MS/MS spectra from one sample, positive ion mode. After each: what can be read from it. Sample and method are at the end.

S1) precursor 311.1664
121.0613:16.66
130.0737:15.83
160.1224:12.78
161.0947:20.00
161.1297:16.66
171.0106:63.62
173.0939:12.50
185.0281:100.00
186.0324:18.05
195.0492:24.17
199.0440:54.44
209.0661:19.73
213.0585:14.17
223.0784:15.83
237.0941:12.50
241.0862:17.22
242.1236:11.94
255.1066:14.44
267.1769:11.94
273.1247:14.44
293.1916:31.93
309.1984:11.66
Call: Tentative composition C17H27O3S+. This scan alone may not settle the call. tR 247 s.

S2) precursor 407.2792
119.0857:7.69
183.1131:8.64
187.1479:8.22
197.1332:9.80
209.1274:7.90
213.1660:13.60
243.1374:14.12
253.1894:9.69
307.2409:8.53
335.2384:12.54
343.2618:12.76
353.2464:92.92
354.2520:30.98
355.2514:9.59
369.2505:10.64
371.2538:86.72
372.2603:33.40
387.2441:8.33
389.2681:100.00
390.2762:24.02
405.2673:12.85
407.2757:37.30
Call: [M+H]+ of C24H38O5; best candidate, uncertain: 3-alpha-7-beta-12-keto, CC(CCC(=O)O)C1CCC2C3C(O)CC4CC(O)CCC4(C)C3CC(=O)C12C. Likely class: Steroids and steroid derivatives. tR 241 s.
Annotated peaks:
- 119.0857 C9H11+
- 187.1479 C14H19+
- 307.2409 C23H31+
- 343.2618 C23H35O2+
- 353.2464 C24H33O2+
- 371.2538 C24H35O3+
- 389.2681 C24H37O4+
- 390.2762 C24H38O4+•
- 407.2757 precursor
Possible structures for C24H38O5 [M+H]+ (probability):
- 3-alpha-7-beta-12-keto, CC(CCC(=O)O)C1CCC2C3C(O)CC4CC(O)CCC4(C)C3CC(=O)C12C 0.54
- 3alpha,12beta-Dihydroxy-11-oxo-5beta-cholan-24-oic Acid, CC(CCC(=O)O)C1CCC2C3CCC4CC(O)CCC4(C)C3C(=O)C(O)C12C 0.05
- CC(CCC(=O)O)C1CC(=O)C2C3CCC4CC(O)CCC4(C)C3CC(O)C12C 0.04
- none of these 0.37

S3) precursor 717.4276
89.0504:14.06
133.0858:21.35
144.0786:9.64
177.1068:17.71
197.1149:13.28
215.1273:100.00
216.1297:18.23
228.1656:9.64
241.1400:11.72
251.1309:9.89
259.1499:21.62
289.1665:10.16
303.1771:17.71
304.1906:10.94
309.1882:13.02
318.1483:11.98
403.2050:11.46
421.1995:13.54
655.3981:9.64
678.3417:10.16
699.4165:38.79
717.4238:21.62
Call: Likely formula C33H64O16 ([M+H]+, ion C33H65O16+). This scan alone may not settle the call. tR 240 s.
Annotated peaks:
- 133.0858 C6H13O3+
- 197.1149 C11H17O3+
- 215.1273 C11H19O4+
- 303.1771 C15H27O6+
- 309.1882 C14H29O7+
- 699.4165 C33H63O15+
- 717.4238 precursor
Possible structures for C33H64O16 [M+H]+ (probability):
- O=C(O)CCCCCCCC(=O)OCCOCCOCCOCCOCCOCCOCCOCCOCCOCCOCCOCCO (in silico) 0.19
- none of these 0.81

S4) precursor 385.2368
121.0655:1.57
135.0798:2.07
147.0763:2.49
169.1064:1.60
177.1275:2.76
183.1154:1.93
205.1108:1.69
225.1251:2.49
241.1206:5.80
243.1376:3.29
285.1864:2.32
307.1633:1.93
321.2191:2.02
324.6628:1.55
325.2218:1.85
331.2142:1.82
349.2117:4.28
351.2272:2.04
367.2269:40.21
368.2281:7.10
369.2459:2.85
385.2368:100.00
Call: Likely formula C24H32O4 ([M+H]+, ion C24H33O4+). Likely class: Steroids and steroid derivatives. tR 239 s.
Annotated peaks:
- 135.0798 C9H11O+
- 177.1275 C12H17O+
- 183.1154 C14H15+
- 225.1251 C16H17O+
- 241.1206 C16H17O2+
- 243.1376 C16H19O2+
- 321.2191 C23H29O+
- 367.2269 C24H31O3+
- 385.2368 precursor

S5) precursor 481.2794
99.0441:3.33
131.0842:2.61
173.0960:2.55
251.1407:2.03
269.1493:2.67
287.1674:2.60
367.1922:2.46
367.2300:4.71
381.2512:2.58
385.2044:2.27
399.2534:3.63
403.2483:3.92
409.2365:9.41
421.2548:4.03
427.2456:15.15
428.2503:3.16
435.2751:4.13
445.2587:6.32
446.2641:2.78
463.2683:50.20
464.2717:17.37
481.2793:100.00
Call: Likely formula C26H40O8 ([M+H]+, ion C26H41O8+). tR 232 s.
Annotated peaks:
- 99.0441 C5H7O2+
- 131.0842 C10H11+
- 173.0960 C12H13O+
- 251.1407 C18H19O+
- 367.2300 C17H35O8+
- 399.2534 C25H35O4+
- 403.2483 C24H35O5+
- 409.2365 C26H33O4+
- 421.2548 C24H37O6+
- 427.2456 C26H35O5+
- 445.2587 C26H37O6+
- 463.2683 C26H39O7+
- 481.2793 precursor

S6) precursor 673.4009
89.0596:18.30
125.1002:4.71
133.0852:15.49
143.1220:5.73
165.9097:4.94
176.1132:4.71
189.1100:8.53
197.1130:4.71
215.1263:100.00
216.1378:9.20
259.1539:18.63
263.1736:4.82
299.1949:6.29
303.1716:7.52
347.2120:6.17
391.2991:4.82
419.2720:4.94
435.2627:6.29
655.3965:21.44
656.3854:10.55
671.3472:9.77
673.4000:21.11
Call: Tentative composition C31H61O15+. This scan alone may not settle the call. tR 238 s.
Annotated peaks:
- 89.0596 C4H9O2+
- 133.0852 C6H13O3+
- 189.1100 C9H17O4+
- 215.1263 C11H19O4+
- 259.1539 C13H23O5+
- 303.1716 C22H23O+
- 673.4000 precursor

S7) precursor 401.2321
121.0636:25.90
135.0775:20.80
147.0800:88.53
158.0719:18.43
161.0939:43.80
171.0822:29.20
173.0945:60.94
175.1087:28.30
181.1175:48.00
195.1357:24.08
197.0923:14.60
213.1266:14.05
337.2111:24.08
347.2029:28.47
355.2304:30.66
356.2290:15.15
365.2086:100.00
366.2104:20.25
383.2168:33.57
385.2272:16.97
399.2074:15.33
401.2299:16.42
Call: Ion formula C24H33O5+; adduct and structure open. This scan alone may not settle the call. tR 241 s.

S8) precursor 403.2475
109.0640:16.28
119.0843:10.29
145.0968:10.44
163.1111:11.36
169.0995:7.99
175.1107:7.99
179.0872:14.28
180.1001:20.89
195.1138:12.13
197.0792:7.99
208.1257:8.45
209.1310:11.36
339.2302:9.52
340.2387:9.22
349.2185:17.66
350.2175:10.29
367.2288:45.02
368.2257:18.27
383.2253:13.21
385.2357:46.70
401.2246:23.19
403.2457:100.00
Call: Ion formula C24H35O5+; adduct and structure open. tR 236 s.

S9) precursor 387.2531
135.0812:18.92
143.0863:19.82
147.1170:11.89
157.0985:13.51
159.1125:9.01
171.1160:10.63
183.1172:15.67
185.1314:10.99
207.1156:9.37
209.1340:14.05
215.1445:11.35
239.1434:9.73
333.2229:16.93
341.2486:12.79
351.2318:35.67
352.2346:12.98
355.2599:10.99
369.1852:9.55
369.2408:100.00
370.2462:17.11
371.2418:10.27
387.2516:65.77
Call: Tentative composition C24H35O4+. This scan alone may not settle the call. tR 245 s.

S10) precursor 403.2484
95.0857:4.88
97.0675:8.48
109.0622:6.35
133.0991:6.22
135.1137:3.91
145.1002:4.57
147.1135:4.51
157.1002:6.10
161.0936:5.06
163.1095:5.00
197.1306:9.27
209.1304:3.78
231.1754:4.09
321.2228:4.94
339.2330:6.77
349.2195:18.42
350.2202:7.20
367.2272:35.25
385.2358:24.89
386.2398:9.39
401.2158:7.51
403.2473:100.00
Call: Ion formula C24H35O5+; adduct and structure open. This scan alone may not settle the call. tR 234 s.

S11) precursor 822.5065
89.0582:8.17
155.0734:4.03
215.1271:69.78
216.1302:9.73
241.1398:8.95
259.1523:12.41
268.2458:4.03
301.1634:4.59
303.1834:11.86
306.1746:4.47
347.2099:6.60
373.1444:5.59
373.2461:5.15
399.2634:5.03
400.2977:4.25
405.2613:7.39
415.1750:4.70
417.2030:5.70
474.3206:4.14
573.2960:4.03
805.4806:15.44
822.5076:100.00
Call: Mass differences fit NH3 to 805.4806. By mass alone: 89.0582 C4H9O2+. No formula scored well. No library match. tR 244 s.

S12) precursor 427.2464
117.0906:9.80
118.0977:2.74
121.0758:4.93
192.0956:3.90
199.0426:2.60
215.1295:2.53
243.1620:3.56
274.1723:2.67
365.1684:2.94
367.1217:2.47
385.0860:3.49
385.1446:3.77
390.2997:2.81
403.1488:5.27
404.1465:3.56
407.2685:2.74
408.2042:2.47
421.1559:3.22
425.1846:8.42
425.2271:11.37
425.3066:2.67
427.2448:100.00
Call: Tentative composition C26H35O5+. This scan alone may not settle the call. tR 245 s.

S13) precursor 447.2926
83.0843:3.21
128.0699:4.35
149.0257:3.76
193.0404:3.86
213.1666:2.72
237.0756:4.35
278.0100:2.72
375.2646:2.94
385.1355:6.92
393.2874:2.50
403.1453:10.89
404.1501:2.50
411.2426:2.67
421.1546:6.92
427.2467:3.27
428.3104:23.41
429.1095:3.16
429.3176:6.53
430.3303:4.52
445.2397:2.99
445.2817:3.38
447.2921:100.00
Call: Tentative composition C21H44NaO8+. This ion alone may not settle the call. tR 244 s.

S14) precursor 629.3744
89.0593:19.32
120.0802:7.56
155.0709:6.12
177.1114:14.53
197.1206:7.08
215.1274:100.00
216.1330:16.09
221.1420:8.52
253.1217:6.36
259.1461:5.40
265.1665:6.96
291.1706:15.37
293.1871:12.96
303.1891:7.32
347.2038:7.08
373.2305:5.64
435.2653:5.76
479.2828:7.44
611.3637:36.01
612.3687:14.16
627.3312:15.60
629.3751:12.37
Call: Likely formula C29H56O14 ([M+H]+, ion C29H57O14+). This scan alone may not settle the call. tR 236 s.
Annotated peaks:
- 89.0593 C4H9O2+
- 177.1114 C8H17O4+
- 215.1274 C11H19O4+
- 253.1217 C17H17O2+
- 259.1461 C20H19+
- 293.1871 C21H25O+
- 347.2038 C17H31O7+
- 479.2828 C23H43O10+
- 611.3637 C29H55O13+
- 629.3751 precursor
Possible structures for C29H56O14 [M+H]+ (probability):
- C#CCOCCOCCOCCOCCOCCOCCOCCOCCOCCOCCOCCOCCOCCO 0.27
- none of these 0.73

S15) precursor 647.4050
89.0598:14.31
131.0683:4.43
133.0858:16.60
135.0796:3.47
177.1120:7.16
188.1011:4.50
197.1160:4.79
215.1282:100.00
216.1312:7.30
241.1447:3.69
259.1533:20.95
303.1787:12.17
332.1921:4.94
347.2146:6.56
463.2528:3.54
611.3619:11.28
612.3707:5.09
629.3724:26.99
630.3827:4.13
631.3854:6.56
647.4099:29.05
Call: By mass alone: 133.0858 C6H13O3+, 89.0598 C4H9O2+. No formula scored well. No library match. tR 236 s.

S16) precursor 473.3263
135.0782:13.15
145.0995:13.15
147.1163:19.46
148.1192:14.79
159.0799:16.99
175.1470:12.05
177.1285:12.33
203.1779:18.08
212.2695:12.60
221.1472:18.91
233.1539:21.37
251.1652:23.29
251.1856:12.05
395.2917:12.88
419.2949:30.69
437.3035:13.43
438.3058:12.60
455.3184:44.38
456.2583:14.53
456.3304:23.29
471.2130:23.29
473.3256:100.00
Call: Tentative composition C29H45O5+. tR 235 s.

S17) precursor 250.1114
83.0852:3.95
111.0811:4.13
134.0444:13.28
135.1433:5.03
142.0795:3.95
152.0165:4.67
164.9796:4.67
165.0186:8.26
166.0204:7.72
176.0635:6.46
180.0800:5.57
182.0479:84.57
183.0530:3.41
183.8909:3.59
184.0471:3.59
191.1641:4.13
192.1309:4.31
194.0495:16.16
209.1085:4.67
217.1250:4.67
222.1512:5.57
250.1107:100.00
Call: Likely formula C11H15N5S ([M+H]+, ion C11H16N5S+). This scan alone may not settle the call. tR 242 s.
Annotated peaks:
- 83.0852 C6H11+
- 134.0444 C5H4N5+
- 182.0479 C6H8N5S+
- 194.0495 C7H8N5S+
- 250.1107 precursor
Possible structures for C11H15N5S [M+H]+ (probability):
- N-(3-methylbut-2-enyl)-2-methylsulfanyl-7H-purin-6-amine, CSc1nc(NCC=C(C)C)c2[nH]cnc2n1 0.17
- none of these 0.83

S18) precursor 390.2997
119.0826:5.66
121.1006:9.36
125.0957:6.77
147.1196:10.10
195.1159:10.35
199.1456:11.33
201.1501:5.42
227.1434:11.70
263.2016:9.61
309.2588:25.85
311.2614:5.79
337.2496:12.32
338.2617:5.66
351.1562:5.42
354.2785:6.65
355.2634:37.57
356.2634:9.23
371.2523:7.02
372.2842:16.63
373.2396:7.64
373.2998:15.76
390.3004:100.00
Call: Ion formula C24H40NO3+; adduct and structure open. This scan alone may not settle the call. tR 247 s.

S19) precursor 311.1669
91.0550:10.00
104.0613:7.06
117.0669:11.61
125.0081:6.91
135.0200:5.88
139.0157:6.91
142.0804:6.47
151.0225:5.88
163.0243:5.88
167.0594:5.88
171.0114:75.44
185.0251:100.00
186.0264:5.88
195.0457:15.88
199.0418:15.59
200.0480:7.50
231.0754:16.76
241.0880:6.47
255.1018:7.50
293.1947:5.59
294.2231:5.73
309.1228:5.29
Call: Tentative composition C17H27O3S+. tR 245 s.
Annotated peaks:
- 185.0251 C8H9O3S+
- 195.0457 C10H11O2S+
- 199.0418 C9H11O3S+
- 241.0880 C12H17O3S+
- 255.1018 C13H19O3S+

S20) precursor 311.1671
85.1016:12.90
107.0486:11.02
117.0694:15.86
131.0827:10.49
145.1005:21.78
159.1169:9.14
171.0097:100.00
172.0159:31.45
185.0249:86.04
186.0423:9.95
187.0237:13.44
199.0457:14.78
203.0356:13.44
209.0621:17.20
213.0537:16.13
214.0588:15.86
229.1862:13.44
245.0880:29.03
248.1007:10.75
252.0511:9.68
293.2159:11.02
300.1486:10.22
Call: Tentative composition C17H27O3S+. tR 244 s.
Annotated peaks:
- 85.1016 C6H13+
- 107.0486 C7H7O+
- 117.0694 C9H9+
- 145.1005 C11H13+
- 159.1169 C12H15+
- 171.0097 C7H7O3S+
- 185.0249 C8H9O3S+
- 209.0621 C11H13O2S+

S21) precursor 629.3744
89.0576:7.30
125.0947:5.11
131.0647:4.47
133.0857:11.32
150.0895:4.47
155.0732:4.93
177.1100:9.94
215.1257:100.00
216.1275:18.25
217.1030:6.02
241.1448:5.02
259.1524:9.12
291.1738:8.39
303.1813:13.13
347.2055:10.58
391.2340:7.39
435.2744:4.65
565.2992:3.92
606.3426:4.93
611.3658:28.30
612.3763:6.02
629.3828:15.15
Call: Likely formula C29H56O14 ([M+H]+, ion C29H57O14+). This scan alone may not settle the call. tR 235 s.
Annotated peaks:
- 125.0947 C8H13O+
- 133.0857 C6H13O3+
- 177.1100 C8H17O4+
- 215.1257 C11H19O4+
- 259.1524 C13H23O5+
- 291.1738 C21H23O+
- 347.2055 C17H31O7+
Possible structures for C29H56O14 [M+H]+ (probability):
- C#CCOCCOCCOCCOCCOCCOCCOCCOCCOCCOCCOCCOCCOCCO 0.27
- none of these 0.73

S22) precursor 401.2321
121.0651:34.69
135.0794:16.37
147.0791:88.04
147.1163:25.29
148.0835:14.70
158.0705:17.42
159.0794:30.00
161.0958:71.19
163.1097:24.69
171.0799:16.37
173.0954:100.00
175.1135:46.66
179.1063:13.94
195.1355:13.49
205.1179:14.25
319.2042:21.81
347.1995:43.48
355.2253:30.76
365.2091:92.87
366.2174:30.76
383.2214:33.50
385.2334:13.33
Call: Ion formula C24H33O5+; adduct and structure open. This scan alone may not settle the call. tR 241 s.
Annotated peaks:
- 121.0651 C8H9O+
- 135.0794 C9H11O+
- 147.0791 C10H11O+
- 147.1163 C11H15+
- 159.0794 C11H11O+
- 161.0958 C11H13O+
- 163.1097 C11H15O+
- 171.0799 C12H11O+
- 173.0954 C12H13O+
- 179.1063 C11H15O2+
- 319.2042 C23H27O+
- 347.1995 C24H27O2+
- 355.2253 C23H31O3+
- 365.2091 C24H29O3+
- 366.2174 C24H30O3+•
- 383.2214 C24H31O4+

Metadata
Organism or sample type: Homo sapiens
Instrument: maXis
Study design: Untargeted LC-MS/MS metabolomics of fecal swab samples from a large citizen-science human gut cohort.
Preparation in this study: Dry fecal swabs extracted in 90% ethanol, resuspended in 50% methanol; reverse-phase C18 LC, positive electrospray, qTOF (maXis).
Clinical group: unhealthy (not otherwise specified)
Material: feces
Extract: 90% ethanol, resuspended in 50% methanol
Project: AmericanGut3K dataset
